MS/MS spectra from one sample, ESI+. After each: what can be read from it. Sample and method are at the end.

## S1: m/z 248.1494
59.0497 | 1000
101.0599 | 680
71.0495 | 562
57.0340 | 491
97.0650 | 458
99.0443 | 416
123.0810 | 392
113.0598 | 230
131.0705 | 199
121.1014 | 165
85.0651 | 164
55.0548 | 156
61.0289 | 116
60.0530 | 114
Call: C11H22NO5+; most likely C11H18O5 as [M+NH4]+. No structure assigned. (p = 0.89). RT 225 s.
Peaks:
55.0548 C4H7+
57.0340 C3H5O+
59.0497 C3H7O+
61.0289 C2H5O2+
71.0495 C4H7O+
85.0651 C5H9O+
97.0650 C6H9O+
99.0443 C5H7O2+
101.0599 C5H9O2+
113.0598 C6H9O2+
121.1014 C9H13+
131.0705 C6H11O3+

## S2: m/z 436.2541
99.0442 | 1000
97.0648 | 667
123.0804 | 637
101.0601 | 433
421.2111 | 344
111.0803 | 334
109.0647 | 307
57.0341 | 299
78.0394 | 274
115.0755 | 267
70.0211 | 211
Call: C20H38NO9+; most likely C20H34O9 as [M+NH4]+. No structure assigned. A better scan would help confirm this. (p = 0.73). RT 231 s.
Peaks:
57.0341 C3H5O+
97.0648 C6H9O+
99.0442 C5H7O2+
101.0601 C5H9O2+
109.0647 C7H9O+
111.0803 C7H11O+
115.0755 C6H11O2+

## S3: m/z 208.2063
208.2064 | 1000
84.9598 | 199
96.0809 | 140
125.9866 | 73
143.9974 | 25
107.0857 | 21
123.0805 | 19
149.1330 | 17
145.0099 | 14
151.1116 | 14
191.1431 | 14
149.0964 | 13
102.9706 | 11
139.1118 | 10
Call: Low-mass fragments fit 149.1330 C11H17+, 107.0857 C8H11+, 96.0809 C6H10N+. RT 256 s.

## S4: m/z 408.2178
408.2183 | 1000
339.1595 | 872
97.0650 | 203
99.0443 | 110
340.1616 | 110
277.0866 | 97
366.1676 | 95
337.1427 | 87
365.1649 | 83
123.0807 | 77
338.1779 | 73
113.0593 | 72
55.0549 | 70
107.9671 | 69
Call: Ranked ion formulas (unconfirmed): C25H30NO4+ (score 0.54, explains 64%). Under C25H30NO4+: main product ions: 339.1595 C21H23O4+, 277.0866 C18H13O3+, 113.0593 C6H9O2+, 99.0443 C5H7O2+, 97.0650 C6H9O+, 55.0549 C4H7+. RT 276 s.

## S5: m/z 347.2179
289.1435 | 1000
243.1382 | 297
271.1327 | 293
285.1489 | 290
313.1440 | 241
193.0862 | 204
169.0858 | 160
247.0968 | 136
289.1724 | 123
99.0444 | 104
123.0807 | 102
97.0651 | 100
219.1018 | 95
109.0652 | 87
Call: Ion formula probably C16H31N2O6+. This ion alone may not settle the call. Much of the strong signal is not assigned to this ion. RT 307 s.

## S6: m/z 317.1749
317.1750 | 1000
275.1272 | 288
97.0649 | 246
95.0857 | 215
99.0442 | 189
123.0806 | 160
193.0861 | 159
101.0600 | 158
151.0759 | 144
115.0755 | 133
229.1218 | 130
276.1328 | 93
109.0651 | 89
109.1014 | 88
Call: C19H25O4+; most likely C19H24O4 as [M+H]+. No structure assigned. (p = 0.83). RT 329 s.
Peaks:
95.0857 C7H11+
97.0649 C6H9O+
99.0442 C5H7O2+
101.0600 C5H9O2+
109.0651 C7H9O+
109.1014 C8H13+
115.0755 C6H11O2+
151.0759 C9H11O2+
193.0861 C11H13O3+
229.1218 C15H17O2+ loss of C4H8O2
317.1750 precursor

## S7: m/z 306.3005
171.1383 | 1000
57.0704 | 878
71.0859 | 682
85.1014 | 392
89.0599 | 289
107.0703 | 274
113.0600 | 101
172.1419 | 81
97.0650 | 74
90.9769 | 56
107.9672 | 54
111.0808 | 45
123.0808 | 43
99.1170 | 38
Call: C17H40NO3+; most likely C17H36O3 as [M+NH4]+. No structure assigned. (p = 0.93). RT 390 s.
Peaks:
57.0704 C4H9+
71.0859 C5H11+
85.1014 C6H13+
97.0650 C6H9O+
107.0703 C4H11O3+
111.0808 C7H11O+
Structure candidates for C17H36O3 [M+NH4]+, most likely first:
2-[2-(11-methyldodecoxy)ethoxy]ethanol, CC(C)CCCCCCCCCCOCCOCCO (0.07)
2-(2-tridecoxyethoxy)ethanol, CCCCCCCCCCCCCOCCOCCO (0.06)
none of these (0.87)

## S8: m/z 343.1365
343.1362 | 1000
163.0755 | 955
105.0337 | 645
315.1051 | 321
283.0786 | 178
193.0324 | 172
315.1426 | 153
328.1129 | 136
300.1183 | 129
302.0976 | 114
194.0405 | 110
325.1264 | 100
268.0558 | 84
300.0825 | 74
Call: Reads as calcium adduct ion (CaC14H27N2O3S+). (p = 0.51). RT 425 s.

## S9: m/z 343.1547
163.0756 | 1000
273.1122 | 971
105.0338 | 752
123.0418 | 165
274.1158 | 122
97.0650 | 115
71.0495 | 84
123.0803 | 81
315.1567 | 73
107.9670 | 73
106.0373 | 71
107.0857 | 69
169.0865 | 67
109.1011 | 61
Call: [M+H]+ of C20H22O5; probably Di(propylene glycol) dibenzoate, CC(COCC(C)OC(=O)c1ccccc1)OC(=O)c1ccccc1 or a near isomer. (p = 0.76). RT 450 s.
Peaks:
71.0495 C4H7O+
97.0650 C6H9O+
105.0338 C7H5O+
107.0857 C8H11+
109.1011 C8H13+
163.0756 C10H11O2+
169.0865 C9H13O3+
273.1122 C16H17O4+ loss of C4H6O
Structure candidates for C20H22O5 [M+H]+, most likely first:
Di(propylene glycol) dibenzoate, CC(COCC(C)OC(=O)c1ccccc1)OC(=O)c1ccccc1 (0.27)
2-(2-benzoyloxypropoxy)propyl benzoate, CC(COC(=O)c1ccccc1)OCC(C)OC(=O)c1ccccc1 (0.13)
3-(3-benzoyloxypropoxy)propyl benzoate, O=C(OCCCOCCCOC(=O)c1ccccc1)c1ccccc1 (0.06)
none of these (0.54)

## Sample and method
Sample origin: Homo sapiens
Acquired on: Q Exactive
Preparation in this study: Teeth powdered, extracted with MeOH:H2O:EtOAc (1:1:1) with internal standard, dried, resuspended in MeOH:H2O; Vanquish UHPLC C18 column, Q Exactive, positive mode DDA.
Treatment: peroxymonosulfate bleaching
Material: tooth crown (enamel and dentin)
Method: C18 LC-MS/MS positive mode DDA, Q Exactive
Study: phase 3 300 human teeth samples
Tags: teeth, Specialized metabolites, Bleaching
